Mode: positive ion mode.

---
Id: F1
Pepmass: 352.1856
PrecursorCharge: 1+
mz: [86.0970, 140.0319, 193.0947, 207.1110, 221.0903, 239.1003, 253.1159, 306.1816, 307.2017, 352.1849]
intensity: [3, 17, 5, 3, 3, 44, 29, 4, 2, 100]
ion: ["C5H12N+", "C4H7NNaO3+", "C8H14N2NaO2+", "C9H16N2NaO2+", "C9H14N2NaO3+", "C9H16N2NaO4+", "C10H18N2NaO4+ (loss of C5H9NO)", null, null, "precursor"]
Result: Best ion formula, uncertain: C15H27N3NaO5+. (p = 0.71). It comes off at 231 s.

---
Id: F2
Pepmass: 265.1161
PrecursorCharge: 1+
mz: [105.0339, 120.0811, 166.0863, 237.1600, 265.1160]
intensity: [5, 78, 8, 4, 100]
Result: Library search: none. Candidate ion formulas, none certain: C11H18N2NaO4+ 0.10. Low-mass fragments fit 120.0811 C8H10N+. It comes off at 227 s.

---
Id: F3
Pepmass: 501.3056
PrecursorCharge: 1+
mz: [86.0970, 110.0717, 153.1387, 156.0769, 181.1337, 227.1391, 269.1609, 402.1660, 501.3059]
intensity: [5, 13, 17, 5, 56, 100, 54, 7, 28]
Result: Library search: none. No formula scored well. Low-mass fragments fit 153.1387 C9H17N2+, 86.0970 C5H12N+. It comes off at 229 s.

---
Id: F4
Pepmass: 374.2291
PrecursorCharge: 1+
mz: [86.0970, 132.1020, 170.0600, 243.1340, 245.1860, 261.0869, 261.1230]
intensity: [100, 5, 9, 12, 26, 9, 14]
ion: ["C5H12N+", "C6H14NO2+", "C11H8NO+", "C11H19N2O4+", "C12H25N2O3+", null, "C14H17N2O3+"]
Result: [M+H]+ of C17H31N3O6; a weak lead is CC(C)CC(NC(=O)C(CC(C)C)NC(=O)CCC(N)C(=O)O)C(=O)O or something close to it. Likely class: Carboxylic acids and derivatives. (p = 0.51). It comes off at 229 s.
Structure candidates for C17H31N3O6 [M+H]+, most likely first: CC(C)CC(NC(=O)C(CC(C)C)NC(=O)CCC(N)C(=O)O)C(=O)O (0.41); CCCCC(NC(=O)C(CC(C)C)NC(=O)CCC(N)C(=O)O)C(=O)O (0.04); other (0.55)

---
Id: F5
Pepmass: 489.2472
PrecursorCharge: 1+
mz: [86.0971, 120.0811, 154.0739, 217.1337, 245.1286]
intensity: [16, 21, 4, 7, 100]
ion: ["C5H12N+", "C8H10N+", null, "C13H17N2O+", "C14H17N2O2+"]
Result: Best ion formula, uncertain: C28H33N4O4+. A better scan would help confirm this. (p = 0.87). It comes off at 223 s.

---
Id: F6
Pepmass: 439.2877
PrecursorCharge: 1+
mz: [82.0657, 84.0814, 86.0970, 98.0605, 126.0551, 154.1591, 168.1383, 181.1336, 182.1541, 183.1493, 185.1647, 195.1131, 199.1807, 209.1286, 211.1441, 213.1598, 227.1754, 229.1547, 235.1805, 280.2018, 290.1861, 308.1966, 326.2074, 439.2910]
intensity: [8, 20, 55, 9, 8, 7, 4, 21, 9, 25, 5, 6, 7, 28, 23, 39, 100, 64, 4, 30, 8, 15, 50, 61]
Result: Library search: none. No formula scored well. Low-mass fragments fit 154.1591 C10H20N+, 126.0551 C6H8NO2+, 98.0605 C5H8NO+, 86.0970 C5H12N+, 84.0814 C5H10N+, 82.0657 C5H8N+. It comes off at 228 s.

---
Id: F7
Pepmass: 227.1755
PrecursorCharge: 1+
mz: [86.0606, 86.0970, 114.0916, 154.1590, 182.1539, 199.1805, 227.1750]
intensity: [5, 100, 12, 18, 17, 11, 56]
ion: ["C4H8NO+", "C5H12N+", "C6H12NO+", "C10H20N+ (loss of C2H3NO2)", "C11H20NO+ (loss of CH3NO)", "C11H23N2O+ (loss of CO)", "precursor"]
Result: [M+H]+ of C12H22N2O2; a weak lead is Cyclo(L-leucyl-leucyl), CC(C)CC1NC(=O)C(CC(C)C)NC1=O or something close to it. Likely class: Carboxylic acids and derivatives. (p = 0.52). It comes off at 228 s.
Structure candidates for C12H22N2O2 [M+H]+, most likely first: Cyclo(L-leucyl-leucyl), CC(C)CC1NC(=O)C(CC(C)C)NC1=O (0.49); Cyclo-(Leu-Ile), CCC(C)C1N=C(O)C(CC(C)C)N=C1O (0.04); other (0.47)

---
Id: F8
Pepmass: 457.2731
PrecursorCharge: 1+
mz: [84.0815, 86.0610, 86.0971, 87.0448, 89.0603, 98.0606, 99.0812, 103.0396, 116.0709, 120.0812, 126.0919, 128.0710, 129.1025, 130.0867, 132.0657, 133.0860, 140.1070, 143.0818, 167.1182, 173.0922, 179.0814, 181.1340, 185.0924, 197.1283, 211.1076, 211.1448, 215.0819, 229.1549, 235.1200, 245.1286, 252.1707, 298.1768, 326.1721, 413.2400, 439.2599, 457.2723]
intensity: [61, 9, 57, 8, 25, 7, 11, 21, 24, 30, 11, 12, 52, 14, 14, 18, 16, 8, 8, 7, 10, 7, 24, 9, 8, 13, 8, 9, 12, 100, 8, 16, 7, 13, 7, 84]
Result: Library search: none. Candidate ion formulas, none certain: C23H41N2O5S+ 0.71. If right, neutral C23H40N2O5S, [M+H]+. Assuming C23H41N2O5S+: peaks explained: 245.1286 C14H17N2O2+, 229.1549 C11H21N2O3+, 215.0819 C12H11N2O2+, 211.1448 C11H19N2O2+, 211.1076 C10H15N2O3+, 197.1283 C10H17N2O2+, 185.0924 C8H13N2O3+, 181.1340 C10H17N2O+, 179.0814 C9H11N2O2+, 173.0922 C7H13N2O3+, 167.1182 C9H15N2O+, 143.0818 C6H11N2O2+, 140.1070 C8H14NO+, 132.0657 C5H10NO3+, 130.0867 C6H12NO2+, 129.1025 C6H13N2O+, 128.0710 C6H10NO2+, 126.0919 C7H12NO+, 120.0812 C8H10N+, 116.0709 C5H10NO2+, 103.0396 C4H7O3+, 99.0812 C6H11O+, 98.0606 C5H8NO+, 87.0448 C4H7O2+, 86.0971 C5H12N+, 86.0610 C4H8NO+, 84.0815 C5H10N+. It comes off at 231 s.

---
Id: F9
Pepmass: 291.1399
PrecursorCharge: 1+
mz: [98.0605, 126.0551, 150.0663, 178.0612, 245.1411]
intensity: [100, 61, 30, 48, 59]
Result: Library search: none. No formula scored well. It comes off at 231 s.

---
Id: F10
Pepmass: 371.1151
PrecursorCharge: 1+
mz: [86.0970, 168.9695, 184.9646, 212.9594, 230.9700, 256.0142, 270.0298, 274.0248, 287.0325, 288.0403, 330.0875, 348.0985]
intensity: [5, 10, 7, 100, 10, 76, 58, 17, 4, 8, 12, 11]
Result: Probably not a sample metabolite as such: iron adduct ion, FeC16H27O6+. (p = 0.80). It comes off at 224 s.

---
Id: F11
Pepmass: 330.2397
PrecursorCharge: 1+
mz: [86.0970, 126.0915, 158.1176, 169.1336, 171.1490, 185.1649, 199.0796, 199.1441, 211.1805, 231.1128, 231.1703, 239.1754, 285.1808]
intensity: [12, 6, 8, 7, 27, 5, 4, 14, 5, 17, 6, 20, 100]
ion: ["C5H12N+", "C7H12NO+", "C8H16NO2+", "C9H17N2O+", "C9H19N2O+", "C10H21N2O+", null, "C10H19N2O2+", "C12H23N2O+", null, "C11H23N2O3+ (loss of C5H9NO)", "C13H23N2O2+ (loss of C3H9NO2)", "C14H25N2O4+ (loss of C2H7N)"]
Result: Best ion formula, uncertain: C16H32N3O4+. A better scan would help confirm this. (p = 0.72). It comes off at 222 s.
Structure candidates for C16H31N3O4 [M+H]+, most likely first: Leu-Val-Val, CC(C)CC(N)C(=O)NC(C(=O)NC(C(=O)O)C(C)C)C(C)C (0.07); Ile-Val-Val, CCC(C)C(N)C(=O)NC(C(=O)NC(C(=O)O)C(C)C)C(C)C (0.03); Val-Ile-Val, CCC(C)C(NC(=O)C(N)C(C)C)C(=O)NC(C(=O)O)C(C)C (0.03); other (0.87)

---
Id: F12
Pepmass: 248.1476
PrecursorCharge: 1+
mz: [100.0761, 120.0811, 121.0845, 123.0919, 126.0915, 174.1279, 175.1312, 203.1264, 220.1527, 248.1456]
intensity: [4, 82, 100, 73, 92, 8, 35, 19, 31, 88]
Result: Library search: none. No formula scored well. Losses from the precursor: CO to 220.1527, CH3NO to 203.1264. Low-mass fragments fit 174.1279 C12H16N+, 126.0915 C7H12NO+, 123.0919 C7H11N2+, 120.0811 C8H10N+. It comes off at 223 s.

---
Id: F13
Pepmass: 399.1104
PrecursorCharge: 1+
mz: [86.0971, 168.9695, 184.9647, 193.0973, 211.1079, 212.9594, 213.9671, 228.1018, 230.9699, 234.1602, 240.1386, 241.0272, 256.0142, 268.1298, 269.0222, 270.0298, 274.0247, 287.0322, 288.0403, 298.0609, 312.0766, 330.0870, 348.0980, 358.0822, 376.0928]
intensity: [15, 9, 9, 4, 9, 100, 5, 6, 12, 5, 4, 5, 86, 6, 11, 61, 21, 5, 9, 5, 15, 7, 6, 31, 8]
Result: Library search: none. No formula scored well. Low-mass fragments fit 86.0971 C5H12N+. It comes off at 225 s.

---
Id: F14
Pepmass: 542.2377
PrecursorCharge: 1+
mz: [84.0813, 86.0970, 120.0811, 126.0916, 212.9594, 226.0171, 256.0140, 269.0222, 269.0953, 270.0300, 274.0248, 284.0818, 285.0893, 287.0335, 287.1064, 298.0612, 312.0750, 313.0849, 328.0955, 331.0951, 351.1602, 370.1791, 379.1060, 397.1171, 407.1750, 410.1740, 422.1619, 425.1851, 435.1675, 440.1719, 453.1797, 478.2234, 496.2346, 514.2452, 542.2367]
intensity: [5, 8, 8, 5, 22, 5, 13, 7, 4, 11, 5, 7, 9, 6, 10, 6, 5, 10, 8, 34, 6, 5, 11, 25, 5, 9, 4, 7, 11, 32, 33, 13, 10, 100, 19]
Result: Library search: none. No formula scored well. Losses from the precursor: CH2O2 + H2O to 478.2234. Low-mass fragments fit 126.0916 C7H12NO+, 120.0811 C8H10N+, 86.0970 C5H12N+. It comes off at 225 s.

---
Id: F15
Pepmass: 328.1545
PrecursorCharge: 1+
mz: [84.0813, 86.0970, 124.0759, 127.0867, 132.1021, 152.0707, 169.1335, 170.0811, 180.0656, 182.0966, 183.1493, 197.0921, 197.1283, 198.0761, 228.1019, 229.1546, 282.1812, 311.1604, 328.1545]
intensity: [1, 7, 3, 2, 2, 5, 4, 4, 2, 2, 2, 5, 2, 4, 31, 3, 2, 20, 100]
ion: ["C5H10N+", "C5H12N+", "C7H10NO+", null, "C6H14NO2+", "C8H10NO2+", null, "C8H12NO3+", "C9H10NO3+", "C13H12N+", null, null, null, "C9H12NO4+", "C14H14NO2+", null, null, null, "precursor"]
Result: C19H22NO4+; most likely C19H21NO4 as [M+H]+. No structure assigned. (p = 0.72). It comes off at 225 s.

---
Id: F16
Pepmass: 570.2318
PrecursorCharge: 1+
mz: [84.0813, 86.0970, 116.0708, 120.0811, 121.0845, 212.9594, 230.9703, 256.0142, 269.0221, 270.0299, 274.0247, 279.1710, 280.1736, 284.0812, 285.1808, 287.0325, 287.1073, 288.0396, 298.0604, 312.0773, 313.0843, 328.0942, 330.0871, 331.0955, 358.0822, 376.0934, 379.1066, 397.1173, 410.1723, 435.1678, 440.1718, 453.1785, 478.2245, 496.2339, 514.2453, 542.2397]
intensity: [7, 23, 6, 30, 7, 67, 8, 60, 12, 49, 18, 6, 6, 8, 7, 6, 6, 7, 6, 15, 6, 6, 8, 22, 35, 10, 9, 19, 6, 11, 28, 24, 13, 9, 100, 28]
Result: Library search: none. Candidate ion formulas, none certain: C22H40N3O12S+ 0.08. Low-mass fragments fit 120.0811 C8H10N+, 116.0708 C5H10NO2+, 86.0970 C5H12N+, 84.0813 C5H10N+. It comes off at 227 s.

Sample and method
Source: Alteromonas
MS platform: Q Exactive
Medium: iron-supplemented medium
Method: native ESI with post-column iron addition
Genotype: wild type
Extract: PPL SPE, not acidified
Data set: Altermonas Iron Limiting Media Metabolomic Profling
MassIVE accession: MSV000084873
